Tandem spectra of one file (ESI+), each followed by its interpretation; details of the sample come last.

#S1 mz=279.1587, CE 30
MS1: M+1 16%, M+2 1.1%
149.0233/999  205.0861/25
Likely formula C16H22O4 ([M+H]+, ion C16H23O4+). Likely class: Benzene and substituted derivatives. It comes off at 201 s.
Peak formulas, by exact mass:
149.0233 C8H5O3+
Chance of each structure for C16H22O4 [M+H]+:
0.44 Dibutyl phthalate, CCCCOC(=O)c1ccccc1C(=O)OCCCC
0.09 Diisobutyl phthalate, CC(C)COC(=O)c1ccccc1C(=O)OCC(C)C
0.07 Octyl hydrogen phthalate, CCCCCCCCOC(=O)c1ccccc1C(=O)O
0.40 none of these

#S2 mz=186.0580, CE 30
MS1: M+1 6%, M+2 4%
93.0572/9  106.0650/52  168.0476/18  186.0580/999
Tentative composition C8H12NO2S+. This spectrum alone may not be enough to confirm it. It comes off at 198 s.
Peak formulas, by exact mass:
186.0580 C8H12NO2S+ (precursor)
168.0476 C8H10NOS+ (H2O lost)
106.0650 C7H8N+ (CH4O2S lost)
93.0572 C6H7N+•

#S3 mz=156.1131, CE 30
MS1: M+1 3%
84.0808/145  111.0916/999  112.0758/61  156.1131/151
Likely formula C7H13N3O ([M+H]+, ion C7H14N3O+). Likely class: Carboxylic acids and derivatives. It comes off at 195 s.
Peak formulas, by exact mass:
156.1131 C7H14N3O+ (precursor)
112.0758 C6H10NO+ (CH4N2 lost)
111.0916 C6H11N2+ (CH3NO lost)
84.0808 C5H10N+ (C2H4N2O lost)

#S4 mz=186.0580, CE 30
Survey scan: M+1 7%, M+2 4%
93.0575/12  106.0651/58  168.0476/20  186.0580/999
Tentative composition C8H12NO2S+. This spectrum alone may not be enough to confirm it. It comes off at 195 s.
Peak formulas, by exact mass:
186.0580 C8H12NO2S+ (precursor)
168.0476 C8H10NOS+ (H2O lost)
106.0651 C7H8N+ (CH4O2S lost)
93.0575 C6H7N+•

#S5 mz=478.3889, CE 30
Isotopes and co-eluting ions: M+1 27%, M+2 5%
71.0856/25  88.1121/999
Tentative composition C29H52NO4+. It comes off at 196 s.
Peak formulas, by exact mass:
88.1121 C5H14N+

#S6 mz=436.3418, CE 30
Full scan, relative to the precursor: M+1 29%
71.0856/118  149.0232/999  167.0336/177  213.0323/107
Likely formula C26H42O4 ([M+NH4]+, ion C26H46NO4+). Likely class: Benzene and substituted derivatives. It comes off at 198 s.
Peak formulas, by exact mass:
167.0336 C8H7O4+
149.0232 C8H5O3+
71.0856 C5H11+
Chance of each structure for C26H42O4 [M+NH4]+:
0.11 Dinonyl phthalate, CCCCCCCCCOC(=O)c1ccccc1C(=O)OCCCCCCCCC
0.05 Octyl decyl phthalate, CCCCCCCCCCOC(=O)c1ccccc1C(=O)OCCCCCCCC
0.04 1-O-heptyl 2-O-undecyl benzene-1,2-dicarboxylate, CCCCCCCCCCCOC(=O)c1ccccc1C(=O)OCCCCCCC
0.03 bis(2-ethylheptyl) benzene-1,2-dicarboxylate, CCCCCC(CC)COC(=O)c1ccccc1C(=O)OCC(CC)CCCCC
0.77 none of these

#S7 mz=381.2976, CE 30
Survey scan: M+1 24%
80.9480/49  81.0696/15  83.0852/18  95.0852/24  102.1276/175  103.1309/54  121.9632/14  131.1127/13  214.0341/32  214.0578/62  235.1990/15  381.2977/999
Tentative composition C21H42NaO4+. A better scan would help confirm this. It comes off at 195 s.

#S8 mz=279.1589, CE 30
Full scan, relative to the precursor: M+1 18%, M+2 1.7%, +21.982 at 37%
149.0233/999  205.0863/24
Tentatively Dibutyl phthalate, CCCCOC(=O)c1ccccc1C(=O)OCCCC or a related isomer (C16H22O4, [M+H]+). Likely class: Benzene and substituted derivatives. It comes off at 198 s.
Peak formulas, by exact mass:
149.0233 C8H5O3+
Chance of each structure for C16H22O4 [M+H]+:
0.44 Dibutyl phthalate, CCCCOC(=O)c1ccccc1C(=O)OCCCC
0.06 Diisobutyl phthalate, CC(C)COC(=O)c1ccccc1C(=O)OCC(C)C
0.05 Octyl hydrogen phthalate, CCCCCCCCOC(=O)c1ccccc1C(=O)O
0.45 none of these

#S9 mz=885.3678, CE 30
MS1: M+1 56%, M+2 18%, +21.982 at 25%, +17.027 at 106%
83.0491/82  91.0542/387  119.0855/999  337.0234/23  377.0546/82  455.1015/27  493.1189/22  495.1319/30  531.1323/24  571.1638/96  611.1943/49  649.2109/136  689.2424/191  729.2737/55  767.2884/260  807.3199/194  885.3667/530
Tentatively CC(C)(c1ccccc1)c1ccc(OP2(=O)OCC3(CO2)COP(=O)(Oc2ccc(C(C)(C)c4ccccc4)cc2C(C)(C)c2ccccc2)OC3)c(C(C)(C)c2ccccc2)c1 (C53H58O8P2, [M+H]+). A better scan would help confirm this. It comes off at 202 s.
Peak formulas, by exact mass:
885.3667 C53H59O8P2+ (precursor)
807.3199 C47H53O8P2+ (C6H6 lost)
767.2884 C44H49O8P2+
729.2737 C41H47O8P2+
689.2424 C38H43O8P2+
649.2109 C35H39O8P2+
611.1943 C32H37O8P2+
571.1638 C29H33O8P2+
377.0546 C14H19O8P2+
119.0855 C9H11+
91.0542 C7H7+
83.0491 C5H7O+
Chance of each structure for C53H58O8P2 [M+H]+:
0.52 CC(C)(c1ccccc1)c1ccc(OP2(=O)OCC3(CO2)COP(=O)(Oc2ccc(C(C)(C)c4ccccc4)cc2C(C)(C)c2ccccc2)OC3)c(C(C)(C)c2ccccc2)c1
0.48 none of these

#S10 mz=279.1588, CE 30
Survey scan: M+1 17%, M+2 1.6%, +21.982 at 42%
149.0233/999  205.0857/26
Tentatively Dibutyl phthalate, CCCCOC(=O)c1ccccc1C(=O)OCCCC or a related isomer (C16H22O4, [M+H]+). Likely class: Benzene and substituted derivatives. It comes off at 196 s.
Peak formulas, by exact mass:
149.0233 C8H5O3+
Chance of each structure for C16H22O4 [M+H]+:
0.44 Dibutyl phthalate, CCCCOC(=O)c1ccccc1C(=O)OCCCC
0.06 Diisobutyl phthalate, CC(C)COC(=O)c1ccccc1C(=O)OCC(C)C
0.05 Octyl hydrogen phthalate, CCCCCCCCOC(=O)c1ccccc1C(=O)O
0.45 none of these

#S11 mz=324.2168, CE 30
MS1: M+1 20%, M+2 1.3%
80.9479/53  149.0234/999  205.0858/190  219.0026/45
Likely formula C18H26O4 ([M+NH4]+, ion C18H30NO4+). Likely class: Benzene and substituted derivatives. It comes off at 198 s.
Peak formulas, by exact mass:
149.0234 C8H5O3+
Chance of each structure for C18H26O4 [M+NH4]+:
0.12 1-O-butyl 2-O-hexyl benzene-1,2-dicarboxylate, CCCCCCOC(=O)c1ccccc1C(=O)OCCCC
0.88 none of these

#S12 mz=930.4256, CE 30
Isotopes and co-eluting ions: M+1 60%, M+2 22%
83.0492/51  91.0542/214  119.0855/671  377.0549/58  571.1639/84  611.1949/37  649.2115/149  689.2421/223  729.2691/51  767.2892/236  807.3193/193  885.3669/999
Precursor loses C2H7N to 885.3669. Small ions: 119.0855 C9H11+, 91.0542 C7H7+, 83.0492 C5H7O+. Often a marker: 91.0542 (benzyl or tropylium); isomers are possible. It comes off at 203 s.

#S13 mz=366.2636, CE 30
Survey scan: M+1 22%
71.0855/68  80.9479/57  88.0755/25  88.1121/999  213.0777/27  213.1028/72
Tentative composition C21H36NO4+. It comes off at 197 s.
Peak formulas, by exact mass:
88.1121 C5H14N+
71.0855 C5H11+

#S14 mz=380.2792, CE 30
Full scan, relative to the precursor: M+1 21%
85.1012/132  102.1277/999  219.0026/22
Tentative composition C22H38NO4+. It comes off at 198 s.
Peak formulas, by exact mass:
102.1277 C6H16N+
85.1012 C6H13+

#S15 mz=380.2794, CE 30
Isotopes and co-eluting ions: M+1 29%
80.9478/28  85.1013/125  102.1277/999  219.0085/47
Tentative composition C22H38NO4+. It comes off at 195 s.
Peak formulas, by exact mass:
102.1277 C6H16N+
85.1013 C6H13+

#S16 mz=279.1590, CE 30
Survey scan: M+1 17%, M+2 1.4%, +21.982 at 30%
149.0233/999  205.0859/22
Likely formula C16H22O4 ([M+H]+, ion C16H23O4+). Likely class: Benzene and substituted derivatives. It comes off at 203 s.
Peak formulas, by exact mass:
149.0233 C8H5O3+
Chance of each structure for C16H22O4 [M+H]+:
0.43 Dibutyl phthalate, CCCCOC(=O)c1ccccc1C(=O)OCCCC
0.08 Diisobutyl phthalate, CC(C)COC(=O)c1ccccc1C(=O)OCC(C)C
0.06 Octyl hydrogen phthalate, CCCCCCCCOC(=O)c1ccccc1C(=O)O
0.43 none of these

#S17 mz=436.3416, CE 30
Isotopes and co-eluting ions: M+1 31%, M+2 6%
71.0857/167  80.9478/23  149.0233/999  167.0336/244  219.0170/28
Likely formula C26H42O4 ([M+NH4]+, ion C26H46NO4+). Likely class: Benzene and substituted derivatives. It comes off at 196 s.
Peak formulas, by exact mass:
167.0336 C8H7O4+
149.0233 C8H5O3+
71.0857 C5H11+
Chance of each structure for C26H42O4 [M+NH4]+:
0.11 Dinonyl phthalate, CCCCCCCCCOC(=O)c1ccccc1C(=O)OCCCCCCCCC
0.05 Octyl decyl phthalate, CCCCCCCCCCOC(=O)c1ccccc1C(=O)OCCCCCCCC
0.04 1-O-heptyl 2-O-undecyl benzene-1,2-dicarboxylate, CCCCCCCCCCCOC(=O)c1ccccc1C(=O)OCCCCCCC
0.03 bis(2-ethylheptyl) benzene-1,2-dicarboxylate, CCCCCC(CC)COC(=O)c1ccccc1C(=O)OCC(CC)CCCCC
0.77 none of these

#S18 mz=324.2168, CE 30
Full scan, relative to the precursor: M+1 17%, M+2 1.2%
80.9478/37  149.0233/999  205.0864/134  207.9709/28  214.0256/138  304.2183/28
Likely formula C18H26O4 ([M+NH4]+, ion C18H30NO4+). Likely class: Benzene and substituted derivatives. It comes off at 195 s.
Peak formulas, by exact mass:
149.0233 C8H5O3+
Chance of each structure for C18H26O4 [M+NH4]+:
0.12 1-O-butyl 2-O-hexyl benzene-1,2-dicarboxylate, CCCCCCOC(=O)c1ccccc1C(=O)OCCCC
0.88 none of these

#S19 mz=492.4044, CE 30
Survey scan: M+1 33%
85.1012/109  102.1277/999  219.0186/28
Tentative composition C30H54NO4+. It comes off at 197 s.
Peak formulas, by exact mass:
85.1012 C6H13+

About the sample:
Organism: Homo sapiens
Acquired on: Thermo Q Exactive HF hybrid Orbitrap
Study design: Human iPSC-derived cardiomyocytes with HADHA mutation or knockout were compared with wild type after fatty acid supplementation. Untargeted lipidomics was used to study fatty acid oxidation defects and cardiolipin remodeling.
Time: 12 days
Method: reversed phase C18, positive mode
Treatment: fatty acid supplementation
Genotype: wild type
Mass range: lowmz
Material: iPSC-derived cardiomyocytes
Project: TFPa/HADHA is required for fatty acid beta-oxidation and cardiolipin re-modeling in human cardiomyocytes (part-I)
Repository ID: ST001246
